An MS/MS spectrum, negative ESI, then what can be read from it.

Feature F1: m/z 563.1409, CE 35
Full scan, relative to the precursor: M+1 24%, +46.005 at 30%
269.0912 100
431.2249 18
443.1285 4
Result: Tentative composition C26H27O14-. Another ion of the same compound would help confirm this. Much of the strong signal is not assigned to this ion. It comes off at 2867 s.

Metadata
Listed for the study as a whole: Petroselinum crispum, blank sample
Acquired on: LTQ-FT (Thermo Fisher Scientific)
Run details: cultivar: Paramount; tissue: shoot; treatment: greenhouse grown, 34S labeled; organism: Petroselinum crispum
Title: LC-MS analysis of parsley
